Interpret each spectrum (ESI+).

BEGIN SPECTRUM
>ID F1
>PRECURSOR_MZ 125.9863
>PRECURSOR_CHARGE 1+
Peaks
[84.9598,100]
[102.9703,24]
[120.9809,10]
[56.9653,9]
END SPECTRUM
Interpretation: Reads as calcium adduct ion (CaC3H4NO2+). Elutes at 2.9 min.

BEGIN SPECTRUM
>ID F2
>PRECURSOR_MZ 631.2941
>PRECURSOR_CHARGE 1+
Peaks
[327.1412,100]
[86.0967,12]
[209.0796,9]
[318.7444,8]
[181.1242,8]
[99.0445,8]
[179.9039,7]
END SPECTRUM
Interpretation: Fragments with one fitting formula: 99.0445 C5H7O2+, 86.0967 C5H12N+. Elutes at 3.0 min.

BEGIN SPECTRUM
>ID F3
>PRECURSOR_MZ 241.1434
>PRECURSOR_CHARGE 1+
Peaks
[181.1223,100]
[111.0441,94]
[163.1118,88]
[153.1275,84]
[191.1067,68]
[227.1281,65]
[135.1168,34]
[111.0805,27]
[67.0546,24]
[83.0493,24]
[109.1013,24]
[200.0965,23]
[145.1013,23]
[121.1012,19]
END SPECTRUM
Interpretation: Ion C13H21O4+, likely [M+H]+ of C13H20O4; structure open. Elutes at 3.1 min.
Ranked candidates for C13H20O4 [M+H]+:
- methyl 7-(3-hydroxy-5-oxocyclopenten-1-yl)heptanoate, COC(=O)CCCCCCC1=CC(O)CC1=O, p=9%
- methyl 7-(2,5-dioxocyclopentyl)heptanoate, COC(=O)CCCCCCC1C(=O)CCC1=O, p=9%
- methyl 7-(2-methyl-5-oxo-2H-furan-4-yl)heptanoate, COC(=O)CCCCCCC1=CC(C)OC1=O, p=4%
- methyl 7-(4-hydroxy-5-oxocyclopenten-1-yl)heptanoate, COC(=O)CCCCCCC1=CCC(O)C1=O, p=4%
- other, p=74%

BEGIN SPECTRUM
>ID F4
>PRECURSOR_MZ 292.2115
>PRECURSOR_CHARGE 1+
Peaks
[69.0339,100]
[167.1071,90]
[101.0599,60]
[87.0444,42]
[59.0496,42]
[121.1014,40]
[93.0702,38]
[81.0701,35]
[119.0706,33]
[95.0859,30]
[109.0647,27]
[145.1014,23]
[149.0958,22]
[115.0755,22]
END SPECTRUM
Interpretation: Ion C14H30NO5+, likely [M+NH4]+ of C14H26O5; structure open. A better scan would help confirm this. Elutes at 3.1 min.

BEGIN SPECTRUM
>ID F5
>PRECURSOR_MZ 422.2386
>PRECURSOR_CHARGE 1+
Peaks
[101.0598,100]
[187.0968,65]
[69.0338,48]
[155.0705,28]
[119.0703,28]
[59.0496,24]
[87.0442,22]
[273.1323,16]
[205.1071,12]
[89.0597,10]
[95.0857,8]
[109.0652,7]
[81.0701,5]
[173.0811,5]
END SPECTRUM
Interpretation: Best ion formula, uncertain: C19H36NO9+. Elutes at 3.0 min.

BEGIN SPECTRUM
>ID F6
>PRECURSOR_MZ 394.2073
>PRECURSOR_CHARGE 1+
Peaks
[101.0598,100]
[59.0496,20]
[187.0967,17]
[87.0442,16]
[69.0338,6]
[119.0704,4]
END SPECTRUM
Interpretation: Best ion formula, uncertain: C17H32NO9+. Elutes at 3.0 min.
Ranked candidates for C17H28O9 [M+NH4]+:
- COC(=O)CC(C)OC(=O)CC(C)OC(=O)CC(C)OC(=O)CC(C)O (in silico), p=13%
- other, p=87%

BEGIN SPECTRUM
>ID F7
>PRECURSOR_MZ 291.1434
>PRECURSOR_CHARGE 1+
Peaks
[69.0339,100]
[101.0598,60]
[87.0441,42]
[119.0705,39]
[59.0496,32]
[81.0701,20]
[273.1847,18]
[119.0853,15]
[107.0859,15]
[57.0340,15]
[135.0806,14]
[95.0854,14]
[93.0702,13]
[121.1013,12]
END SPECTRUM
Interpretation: Ion C13H23O7+, likely [M+H]+ of C13H22O7; structure open. Elutes at 3.1 min.
Ranked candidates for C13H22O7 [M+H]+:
- COC(=O)CC(C)OC(=O)CC(C)OC(=O)CC(C)O, p=19%
- 3-[3-(4-hydroxybutanoyloxy)pentanoyloxy]butanoic acid, CCC(CC(=O)OC(C)CC(=O)O)OC(=O)CCCO, p=4%
- other, p=77%

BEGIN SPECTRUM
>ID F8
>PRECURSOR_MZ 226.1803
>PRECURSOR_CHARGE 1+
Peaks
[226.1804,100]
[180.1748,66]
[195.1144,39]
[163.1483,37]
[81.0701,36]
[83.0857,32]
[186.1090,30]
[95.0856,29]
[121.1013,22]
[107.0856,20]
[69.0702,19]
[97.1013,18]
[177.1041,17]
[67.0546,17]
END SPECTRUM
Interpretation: Best ion formula, uncertain: C13H24NO2+. Elutes at 3.0 min.

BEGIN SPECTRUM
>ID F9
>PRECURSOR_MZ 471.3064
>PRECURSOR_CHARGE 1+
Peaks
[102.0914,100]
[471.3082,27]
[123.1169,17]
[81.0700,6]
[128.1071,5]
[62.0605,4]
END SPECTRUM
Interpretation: Best ion formula, uncertain: C24H43N2O7+. Elutes at 3.1 min.

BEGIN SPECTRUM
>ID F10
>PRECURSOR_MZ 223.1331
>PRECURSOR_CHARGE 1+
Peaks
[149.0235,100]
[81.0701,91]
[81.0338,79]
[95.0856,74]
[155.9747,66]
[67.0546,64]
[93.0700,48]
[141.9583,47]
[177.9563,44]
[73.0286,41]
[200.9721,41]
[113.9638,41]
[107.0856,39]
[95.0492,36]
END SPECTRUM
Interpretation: Ion formula C13H19O3+; adduct and structure open. Elutes at 3.2 min.

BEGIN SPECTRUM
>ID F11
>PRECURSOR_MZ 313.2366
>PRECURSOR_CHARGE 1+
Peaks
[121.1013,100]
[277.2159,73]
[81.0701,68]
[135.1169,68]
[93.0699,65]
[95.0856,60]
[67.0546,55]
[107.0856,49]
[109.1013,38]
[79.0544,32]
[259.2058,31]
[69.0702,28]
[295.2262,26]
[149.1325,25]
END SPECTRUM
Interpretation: Tentatively the lipid FA 18:1;O3 (C18H34O5, [M+H-H2O]+). Elutes at 2.9 min.

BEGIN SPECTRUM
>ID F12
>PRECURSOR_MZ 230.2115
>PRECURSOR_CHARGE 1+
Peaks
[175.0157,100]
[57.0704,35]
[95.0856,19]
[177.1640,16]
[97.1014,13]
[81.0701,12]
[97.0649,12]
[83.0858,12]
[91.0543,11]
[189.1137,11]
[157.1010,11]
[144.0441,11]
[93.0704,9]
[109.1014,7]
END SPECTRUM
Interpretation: Ion formula C13H28NO2+; adduct and structure open. Elutes at 3.1 min.

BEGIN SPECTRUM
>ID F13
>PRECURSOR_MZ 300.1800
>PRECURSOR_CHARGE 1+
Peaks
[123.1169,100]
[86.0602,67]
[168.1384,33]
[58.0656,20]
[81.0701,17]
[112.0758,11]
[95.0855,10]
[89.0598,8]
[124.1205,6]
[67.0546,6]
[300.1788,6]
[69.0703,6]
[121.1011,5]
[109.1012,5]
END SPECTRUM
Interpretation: Best ion formula, uncertain: C15H26NO5+. Elutes at 3.0 min.

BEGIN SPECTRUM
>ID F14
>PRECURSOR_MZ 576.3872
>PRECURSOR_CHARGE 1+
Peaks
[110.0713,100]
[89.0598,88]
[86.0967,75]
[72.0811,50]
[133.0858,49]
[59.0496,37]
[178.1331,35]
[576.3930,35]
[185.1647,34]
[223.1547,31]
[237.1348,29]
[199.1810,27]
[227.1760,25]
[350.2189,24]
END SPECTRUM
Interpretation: Best ion formula, uncertain: C29H50N7O5+. Elutes at 3.0 min.

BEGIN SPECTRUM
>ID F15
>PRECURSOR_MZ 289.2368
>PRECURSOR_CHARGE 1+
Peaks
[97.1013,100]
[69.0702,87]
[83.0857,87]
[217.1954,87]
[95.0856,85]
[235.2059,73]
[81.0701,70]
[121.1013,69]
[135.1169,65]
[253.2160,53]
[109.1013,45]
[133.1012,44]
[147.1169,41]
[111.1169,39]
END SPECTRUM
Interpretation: Ion C16H33O4+, likely [M+H]+ of C16H32O4; structure open. Likely class: Fatty Acyls. Elutes at 3.2 min.
Ranked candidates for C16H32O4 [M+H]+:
- 10,16-dihydroxyhexadecanoic acid, O=C(O)CCCCCCCCC(O)CCCCCCO, p=13%
- 9,16-dihydroxy-palmitic acid, O=C(O)CCCCCCCC(O)CCCCCCCO, p=5%
- 11,16-dihydroxyhexadecanoic acid, O=C(O)CCCCCCCCCC(O)CCCCCO, p=3%
- other, p=79%

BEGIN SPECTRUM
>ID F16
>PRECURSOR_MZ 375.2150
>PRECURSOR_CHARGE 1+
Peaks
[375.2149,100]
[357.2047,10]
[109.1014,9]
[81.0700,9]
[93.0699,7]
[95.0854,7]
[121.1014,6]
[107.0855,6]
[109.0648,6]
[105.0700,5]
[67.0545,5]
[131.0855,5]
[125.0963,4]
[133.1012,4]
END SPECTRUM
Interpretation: Ion formula C22H31O5+; adduct and structure open. A better scan would help confirm this. Elutes at 3.2 min.

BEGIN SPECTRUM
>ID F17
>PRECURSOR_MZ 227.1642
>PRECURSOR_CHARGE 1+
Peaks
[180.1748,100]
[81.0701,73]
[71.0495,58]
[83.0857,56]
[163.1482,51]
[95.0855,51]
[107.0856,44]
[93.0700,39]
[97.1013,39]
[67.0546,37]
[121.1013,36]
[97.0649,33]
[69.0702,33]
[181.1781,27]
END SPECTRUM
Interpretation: Ion formula C13H23O3+; adduct and structure open. Elutes at 3.0 min.

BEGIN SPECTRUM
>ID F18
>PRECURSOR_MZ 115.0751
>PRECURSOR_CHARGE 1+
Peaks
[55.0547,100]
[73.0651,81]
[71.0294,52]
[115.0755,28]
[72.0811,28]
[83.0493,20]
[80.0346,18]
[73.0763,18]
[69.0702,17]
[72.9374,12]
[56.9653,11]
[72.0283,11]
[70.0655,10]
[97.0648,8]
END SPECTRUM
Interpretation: Neutral losses: CH4O to 83.0493, C2H2O to 73.0651, CH2O2 to 69.0702, C2H4O2 to 55.0547. Fragments with one fitting formula: 83.0493 C5H7O+, 73.0651 C4H9O+, 55.0547 C4H7+. Elutes at 3.2 min.

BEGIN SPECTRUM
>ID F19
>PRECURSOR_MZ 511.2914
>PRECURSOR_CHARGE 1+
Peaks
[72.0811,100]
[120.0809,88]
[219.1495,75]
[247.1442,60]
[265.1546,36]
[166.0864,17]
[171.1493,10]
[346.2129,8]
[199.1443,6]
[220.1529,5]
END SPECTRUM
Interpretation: [M+H]+ of C28H38N4O5; probably Bilaid A, CC(C)C(NC(=O)C(N)Cc1ccccc1)C(=O)NC(C(=O)NC(Cc1ccccc1)C(=O)O)C(C)C or a near isomer. Elutes at 3.0 min.
Ranked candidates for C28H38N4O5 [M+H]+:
- Bilaid A, CC(C)C(NC(=O)C(N)Cc1ccccc1)C(=O)NC(C(=O)NC(Cc1ccccc1)C(=O)O)C(C)C, p=72%
- other, p=28%

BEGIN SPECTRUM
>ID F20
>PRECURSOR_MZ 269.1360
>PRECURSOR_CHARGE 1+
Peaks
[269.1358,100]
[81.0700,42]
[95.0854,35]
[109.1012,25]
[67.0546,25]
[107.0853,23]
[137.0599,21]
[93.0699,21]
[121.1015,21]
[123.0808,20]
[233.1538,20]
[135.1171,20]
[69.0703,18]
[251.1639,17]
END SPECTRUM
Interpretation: Best ion formula, uncertain: C12H22NaO5+. Elutes at 3.0 min.

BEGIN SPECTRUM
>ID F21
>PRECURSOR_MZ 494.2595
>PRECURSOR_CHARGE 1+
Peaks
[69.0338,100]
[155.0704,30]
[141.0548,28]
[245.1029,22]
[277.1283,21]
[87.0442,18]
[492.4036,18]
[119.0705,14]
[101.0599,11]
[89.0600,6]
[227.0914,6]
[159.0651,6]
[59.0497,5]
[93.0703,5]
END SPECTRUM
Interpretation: Best ion formula, uncertain: C22H40NO11+. Elutes at 3.2 min.

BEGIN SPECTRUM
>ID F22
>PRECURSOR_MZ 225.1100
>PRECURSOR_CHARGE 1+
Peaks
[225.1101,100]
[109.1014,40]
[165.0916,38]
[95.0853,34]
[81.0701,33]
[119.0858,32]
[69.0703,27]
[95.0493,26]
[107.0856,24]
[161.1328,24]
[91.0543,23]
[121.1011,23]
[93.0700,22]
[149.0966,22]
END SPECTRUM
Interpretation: Ion C10H18NaO4+, likely [M+Na]+ of C10H18O4; structure open. A better scan would help confirm this. Elutes at 2.9 min.

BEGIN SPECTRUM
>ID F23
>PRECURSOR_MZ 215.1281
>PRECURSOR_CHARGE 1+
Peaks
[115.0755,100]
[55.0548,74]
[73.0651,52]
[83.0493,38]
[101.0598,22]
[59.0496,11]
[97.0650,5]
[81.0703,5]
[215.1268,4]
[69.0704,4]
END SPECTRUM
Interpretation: Best ion formula, uncertain: C11H19O4+. Elutes at 3.2 min.

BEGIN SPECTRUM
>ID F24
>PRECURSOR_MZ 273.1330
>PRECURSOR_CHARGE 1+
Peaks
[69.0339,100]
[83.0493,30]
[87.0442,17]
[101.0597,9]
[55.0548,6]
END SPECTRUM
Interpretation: Ion C13H21O6+, likely [M+H]+ of C13H20O6; structure open. Elutes at 2.9 min.
Ranked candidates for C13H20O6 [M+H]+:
- CC1CCC(=O)OC(C)CC(=O)OC(C)CC(=O)O1 (in silico), p=15%
- CC1CC(=O)OC(CCCC2OC(=O)CC(C)O2)O1, p=11%
- CCC1CC(=O)OC(C)CC(=O)OC(C)CC(=O)O1, p=5%
- C=C(C)C(=O)OCC(CO)(CO)COC(=O)C(=C)C, p=4%
- other, p=65%

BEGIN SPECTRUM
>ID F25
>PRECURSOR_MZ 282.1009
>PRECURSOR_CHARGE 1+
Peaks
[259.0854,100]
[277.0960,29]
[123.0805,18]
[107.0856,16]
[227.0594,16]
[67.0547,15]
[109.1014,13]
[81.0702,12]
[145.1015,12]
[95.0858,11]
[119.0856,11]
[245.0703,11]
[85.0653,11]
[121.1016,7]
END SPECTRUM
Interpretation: Fragments with one fitting formula: 109.1014 C8H13+, 107.0856 C8H11+, 67.0547 C5H7+. Elutes at 2.9 min.

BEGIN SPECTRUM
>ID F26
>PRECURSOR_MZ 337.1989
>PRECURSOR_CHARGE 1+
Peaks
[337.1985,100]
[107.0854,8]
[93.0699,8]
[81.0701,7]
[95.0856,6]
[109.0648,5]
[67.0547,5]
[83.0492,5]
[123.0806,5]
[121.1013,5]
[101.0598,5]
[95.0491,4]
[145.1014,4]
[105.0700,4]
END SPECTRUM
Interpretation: Ranked ion formulas (unconfirmed): C19H29O5+ 0.43. Fragments with one fitting formula: 107.0854 C8H11+, 93.0699 C7H9+, 81.0701 C6H9+. Elutes at 3.0 min.

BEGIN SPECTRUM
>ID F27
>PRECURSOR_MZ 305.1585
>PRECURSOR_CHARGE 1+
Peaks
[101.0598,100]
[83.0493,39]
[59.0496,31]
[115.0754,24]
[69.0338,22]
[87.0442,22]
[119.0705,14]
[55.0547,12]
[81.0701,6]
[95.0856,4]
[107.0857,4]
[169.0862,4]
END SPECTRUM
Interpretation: Ion C14H25O7+, likely [M+H]+ of C14H24O7; structure open. Elutes at 2.9 min.

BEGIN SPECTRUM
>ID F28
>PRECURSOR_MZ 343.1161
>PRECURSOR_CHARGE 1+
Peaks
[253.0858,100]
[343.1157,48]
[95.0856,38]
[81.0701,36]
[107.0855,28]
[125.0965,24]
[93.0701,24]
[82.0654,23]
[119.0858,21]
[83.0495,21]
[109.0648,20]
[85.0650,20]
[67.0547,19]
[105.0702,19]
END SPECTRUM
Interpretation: Best ion formula, uncertain: C17H20NaO6+. A better scan would help confirm this. Elutes at 3.0 min.

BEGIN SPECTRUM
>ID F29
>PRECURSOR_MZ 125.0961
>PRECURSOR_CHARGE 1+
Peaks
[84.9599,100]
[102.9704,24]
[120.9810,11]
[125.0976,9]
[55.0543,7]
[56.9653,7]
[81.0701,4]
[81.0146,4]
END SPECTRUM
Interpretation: Best ion formula, uncertain: C8H13O+. Possibly formed in the source. Much of the strong signal is not assigned to this ion. Elutes at 2.9 min.

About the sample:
Source given for the study: environmental samples
Acquired on: Q Exactive
Preparation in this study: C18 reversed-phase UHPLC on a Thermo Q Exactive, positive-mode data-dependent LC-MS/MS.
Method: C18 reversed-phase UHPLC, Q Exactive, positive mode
Study: EMP 500 Metabolomics
MassIVE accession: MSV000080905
